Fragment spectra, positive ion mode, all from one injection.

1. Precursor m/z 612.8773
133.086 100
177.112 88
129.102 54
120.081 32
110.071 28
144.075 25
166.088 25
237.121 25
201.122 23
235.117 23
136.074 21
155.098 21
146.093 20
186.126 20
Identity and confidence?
Low-mass fragments fit 144.075 C5H10N3O2+, 120.081 C8H10N+. No confident formula. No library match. Retention 304 s.

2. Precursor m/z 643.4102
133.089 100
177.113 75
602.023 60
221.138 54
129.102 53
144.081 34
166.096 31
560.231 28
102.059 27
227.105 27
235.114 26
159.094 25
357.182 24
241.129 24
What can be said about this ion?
Low-mass fragments fit 144.081 C10H10N+. No confident formula. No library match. Retention 307 s.

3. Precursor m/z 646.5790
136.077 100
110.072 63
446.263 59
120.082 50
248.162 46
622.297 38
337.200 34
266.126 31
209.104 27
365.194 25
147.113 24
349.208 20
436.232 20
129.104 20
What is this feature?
Low-mass fragments fit 136.077 C8H10NO+, 120.082 C8H10N+. No confident formula. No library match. Retention 331 s.

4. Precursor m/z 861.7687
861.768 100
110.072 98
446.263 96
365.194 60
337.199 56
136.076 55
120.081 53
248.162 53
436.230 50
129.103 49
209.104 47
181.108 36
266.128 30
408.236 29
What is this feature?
Low-mass fragments fit 136.076 C8H10NO+, 120.081 C8H10N+. No confident formula. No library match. Retention 331 s.

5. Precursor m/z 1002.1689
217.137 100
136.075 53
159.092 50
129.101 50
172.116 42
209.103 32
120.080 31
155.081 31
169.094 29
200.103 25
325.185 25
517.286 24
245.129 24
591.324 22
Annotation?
No confident formula. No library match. Retention 359 s.

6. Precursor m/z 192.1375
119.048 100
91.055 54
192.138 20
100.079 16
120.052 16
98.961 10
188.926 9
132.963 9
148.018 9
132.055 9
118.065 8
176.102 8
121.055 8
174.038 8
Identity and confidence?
Ion formula C12H18NO+; adduct and structure open. Class: Benzene and substituted derivatives. This scan alone may not settle the call. Estimated probability 0.98. Retention 360 s.
Assigned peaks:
91.055 C7H7+
118.065 C8H8N+ (loss of C4H10O)
119.048 C8H7O+ (loss of C4H11N)
192.138 C12H18NO+ (precursor)

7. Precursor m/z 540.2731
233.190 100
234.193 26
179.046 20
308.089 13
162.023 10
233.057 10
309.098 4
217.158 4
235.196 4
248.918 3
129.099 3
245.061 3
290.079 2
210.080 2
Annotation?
Tentative composition C26H42N3O7S+. Class: Carboxylic acids and derivatives. Estimated probability 0.78. Retention 383 s.
Assigned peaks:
162.023 C5H8NO3S+
179.046 C8H7N2O3+
233.190 C16H25O+

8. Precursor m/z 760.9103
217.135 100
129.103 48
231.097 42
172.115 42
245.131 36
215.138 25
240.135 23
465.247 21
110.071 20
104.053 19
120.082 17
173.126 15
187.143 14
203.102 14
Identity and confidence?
Low-mass fragments fit 120.082 C8H10N+. No confident formula. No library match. Retention 397 s.

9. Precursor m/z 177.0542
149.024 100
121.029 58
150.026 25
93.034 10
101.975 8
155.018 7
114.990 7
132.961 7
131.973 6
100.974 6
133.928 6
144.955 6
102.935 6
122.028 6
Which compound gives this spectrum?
[M+H-H2O]+ of C10H10O4; best candidate, uncertain: Monoethyl phthalate, CCOC(=O)c1ccccc1C(=O)O. Class: Benzene and substituted derivatives. This scan alone may not settle the call. Estimated probability 0.56. Retention 405 s.
Assigned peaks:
93.034 C6H5O+ (loss of C4H4O2)
121.029 C7H5O2+ (loss of C3H4O)
149.024 C8H5O3+ (loss of C2H4)
Chance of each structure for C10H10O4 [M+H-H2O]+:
Monoethyl phthalate, CCOC(=O)c1ccccc1C(=O)O 0.56
something else 0.44

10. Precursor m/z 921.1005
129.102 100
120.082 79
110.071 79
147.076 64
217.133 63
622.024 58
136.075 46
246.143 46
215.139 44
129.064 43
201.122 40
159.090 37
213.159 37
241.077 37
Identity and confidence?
Low-mass fragments fit 147.076 C5H11N2O3+, 120.082 C8H10N+. No confident formula. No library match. Retention 418 s.

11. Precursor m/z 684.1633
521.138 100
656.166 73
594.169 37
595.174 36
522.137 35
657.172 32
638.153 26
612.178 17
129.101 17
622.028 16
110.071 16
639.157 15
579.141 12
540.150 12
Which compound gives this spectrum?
Neutral losses: CO to 656.166. No confident formula. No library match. Retention 437 s.

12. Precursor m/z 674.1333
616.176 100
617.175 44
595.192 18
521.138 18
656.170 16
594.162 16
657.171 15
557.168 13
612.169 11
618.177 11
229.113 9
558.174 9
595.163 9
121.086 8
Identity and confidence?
Low-mass fragments fit 121.086 C5H13O3+. No confident formula. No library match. Retention 439 s.

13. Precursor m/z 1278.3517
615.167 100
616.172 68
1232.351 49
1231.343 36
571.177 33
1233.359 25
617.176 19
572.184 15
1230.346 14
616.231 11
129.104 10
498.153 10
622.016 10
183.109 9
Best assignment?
Neutral losses: CH2O2 to 1232.351, CH4S to 1230.346. No confident formula. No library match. Retention 440 s.

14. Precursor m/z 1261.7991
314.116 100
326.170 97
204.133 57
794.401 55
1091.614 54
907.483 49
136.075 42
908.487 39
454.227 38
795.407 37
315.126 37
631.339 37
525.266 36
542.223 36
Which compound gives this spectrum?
No confident formula. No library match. Retention 452 s.

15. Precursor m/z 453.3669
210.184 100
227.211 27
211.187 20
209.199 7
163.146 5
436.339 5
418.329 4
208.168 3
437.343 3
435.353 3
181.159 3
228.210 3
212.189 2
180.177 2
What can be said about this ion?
Tentative composition C26H49N2O4+. Estimated probability 0.85. Retention 462 s.
Assigned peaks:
210.184 C13H24NO+
227.211 C13H27N2O+
436.339 C26H46NO4+ (loss of NH3)

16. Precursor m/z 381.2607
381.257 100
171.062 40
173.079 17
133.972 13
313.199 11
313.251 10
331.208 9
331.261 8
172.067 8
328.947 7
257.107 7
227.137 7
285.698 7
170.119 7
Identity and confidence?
Neutral losses: C5H8 to 313.199. Low-mass fragments fit 170.119 C9H16NO2+. No confident formula. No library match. Retention 463 s.

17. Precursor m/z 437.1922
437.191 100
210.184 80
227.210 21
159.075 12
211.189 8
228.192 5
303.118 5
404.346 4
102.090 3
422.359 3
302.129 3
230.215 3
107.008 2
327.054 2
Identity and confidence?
Tentative composition C24H30NaO6+. This scan alone may not settle the call. Some main peaks are unassigned, so the spectrum may be mixed. Retention 472 s.

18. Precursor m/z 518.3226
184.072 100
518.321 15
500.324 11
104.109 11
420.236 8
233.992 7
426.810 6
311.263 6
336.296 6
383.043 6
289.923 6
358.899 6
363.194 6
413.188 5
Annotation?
Tentatively the lipid LPC 18:3 (C26H48NO7P, [M+H]+). Estimated probability 0.59. Retention 487 s.
Assigned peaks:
184.072 C5H15NO4P+
363.194 C17H32O6P+
518.321 C26H49NO7P+ (precursor)

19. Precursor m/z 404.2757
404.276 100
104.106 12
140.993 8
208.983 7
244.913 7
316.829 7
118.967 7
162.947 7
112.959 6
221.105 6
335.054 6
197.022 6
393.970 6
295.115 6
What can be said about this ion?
Ion formula C22H39NNaO4+; adduct and structure open. This ion alone may not settle the call. Retention 493 s.

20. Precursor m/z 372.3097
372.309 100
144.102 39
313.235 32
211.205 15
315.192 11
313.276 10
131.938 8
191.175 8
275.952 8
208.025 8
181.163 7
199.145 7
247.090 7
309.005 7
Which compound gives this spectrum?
Tentative composition C21H42NO4+. Retention 503 s.

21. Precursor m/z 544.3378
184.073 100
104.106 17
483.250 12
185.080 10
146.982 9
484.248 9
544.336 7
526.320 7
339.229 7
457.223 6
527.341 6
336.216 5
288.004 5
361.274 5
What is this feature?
C28H51NO7P+; most likely C28H50NO7P as [M+H]+. No structure assigned. Class: Glycerophospholipids. Estimated probability 0.82. Retention 507 s.
Assigned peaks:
104.106 C5H14NO+
184.073 C5H15NO4P+
185.080 C9H13O4+
336.216 C19H30NO4+
339.229 C16H36O5P+
361.274 C23H37O3+
544.336 C28H51NO7P+ (precursor)

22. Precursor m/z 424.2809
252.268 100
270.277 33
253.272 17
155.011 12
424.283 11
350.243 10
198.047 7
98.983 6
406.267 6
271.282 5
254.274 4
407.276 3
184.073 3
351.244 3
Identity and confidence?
Tentatively the lipid LPE O-15:1 (C20H42NO6P, [M+H]+). Estimated probability 0.82. Retention 511 s.
Assigned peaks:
98.983 H4O4P+
155.011 C3H8O5P+
252.268 C17H34N+
270.277 C17H36NO+
350.243 C17H37NO4P+ (loss of C3H6O2)
424.283 C20H43NO6P+ (precursor)

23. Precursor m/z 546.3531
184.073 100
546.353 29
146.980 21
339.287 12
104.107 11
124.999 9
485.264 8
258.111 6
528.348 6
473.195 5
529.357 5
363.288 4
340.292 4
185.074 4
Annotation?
C28H53NO7P+; most likely C28H52NO7P as [M+H]+. No structure assigned. Class: Glycerophospholipids. Estimated probability 0.94. Retention 527 s.
Assigned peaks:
104.107 C5H14NO+
124.999 C2H6O4P+
184.073 C5H15NO4P+
339.287 C21H39O3+
363.288 C23H39O3+
528.348 C28H51NO6P+ (loss of H2O)
546.353 C28H53NO7P+ (precursor)

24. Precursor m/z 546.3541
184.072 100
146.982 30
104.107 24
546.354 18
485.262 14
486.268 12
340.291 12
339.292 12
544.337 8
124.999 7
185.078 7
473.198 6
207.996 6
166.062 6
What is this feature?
Likely the lipid LPC 20:3 (C28H52NO7P, [M+H]+). Estimated probability 0.78. Retention 528 s.
Assigned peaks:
104.107 C5H14NO+
124.999 C2H6O4P+
166.062 C5H13NO3P+
184.072 C5H15NO4P+
546.354 C28H53NO7P+ (precursor)

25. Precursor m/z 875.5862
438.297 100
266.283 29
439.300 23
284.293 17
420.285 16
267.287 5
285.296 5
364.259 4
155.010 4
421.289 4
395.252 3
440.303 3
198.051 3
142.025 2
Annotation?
Tentative composition C42H89N2O12P2+. Estimated probability 0.58. Retention 533 s.
Assigned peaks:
266.283 C18H36N+
284.293 C18H38NO+
364.259 C18H39NO4P+
420.285 C21H43NO5P+

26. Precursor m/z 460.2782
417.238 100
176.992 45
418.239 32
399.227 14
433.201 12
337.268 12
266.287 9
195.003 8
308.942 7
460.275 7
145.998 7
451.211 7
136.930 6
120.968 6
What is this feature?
C21H44NNaO6P+; most likely C21H44NO6P as [M+Na]+. No structure assigned. Class: Glycerophospholipids. Estimated probability 0.96. Retention 533 s.
Assigned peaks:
120.968 C2H2O4P+
145.998 C2H6NNaO3P+
176.992 C3H7NaO5P+
195.003 C3H9NaO6P+
337.268 C19H38NaO3+
399.227 C19H37NaO5P+ (loss of C2H7NO)
417.238 C19H39NaO6P+ (loss of C2H5N)
460.275 C21H44NNaO6P+ (precursor)

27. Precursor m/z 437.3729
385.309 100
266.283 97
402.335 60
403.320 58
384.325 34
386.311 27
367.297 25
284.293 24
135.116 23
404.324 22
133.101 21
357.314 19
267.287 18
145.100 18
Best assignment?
Neutral losses: H2O + NH3 to 402.335. Candidate ion formulas, none certain: C26H49N2O3+ (score 0.59, explains 67%). If right, neutral C26H48N2O3, [M+H]+. Under C26H49N2O3+: main product ions: 402.335 C26H44NO2+, 384.325 C26H42NO+, 367.297 C21H39N2O3+, 357.314 C25H41O+, 284.293 C18H38NO+, 266.283 C18H36N+, 145.100 C11H13+, 135.116 C10H15+, 133.101 C10H13+. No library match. Retention 539 s.

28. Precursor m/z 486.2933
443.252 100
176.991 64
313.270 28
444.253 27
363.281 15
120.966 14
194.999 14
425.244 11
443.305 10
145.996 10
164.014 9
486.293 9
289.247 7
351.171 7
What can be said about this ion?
Tentatively the lipid LPE O-18:2 (C23H46NO6P, [M+Na]+). Estimated probability 0.57. Retention 546 s.
Assigned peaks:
176.991 C3H7NaO5P+
425.244 C21H39NaO5P+ (loss of C2H7NO)
443.252 C21H41NaO6P+ (loss of C2H5N)
486.293 C23H46NNaO6P+ (precursor)

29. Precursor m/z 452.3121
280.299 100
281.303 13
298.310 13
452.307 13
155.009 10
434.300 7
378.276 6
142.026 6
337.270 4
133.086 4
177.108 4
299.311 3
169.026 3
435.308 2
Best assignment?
Tentatively the lipid LPE O-17:1 (C22H46NO6P, [M+H]+). Estimated probability 0.61. Retention 548 s.
Assigned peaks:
142.026 C2H9NO4P+
155.009 C3H8O5P+
280.299 C19H38N+
298.310 C19H40NO+
378.276 C19H41NO4P+ (loss of C3H6O2)
434.300 C22H45NO5P+ (loss of H2O)

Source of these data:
Source: Homo sapiens
Acquired on: maXis
Preparation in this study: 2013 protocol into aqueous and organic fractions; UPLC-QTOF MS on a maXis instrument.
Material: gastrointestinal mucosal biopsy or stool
Method: aqueous extract, maXis
Title: Human dataset
Repository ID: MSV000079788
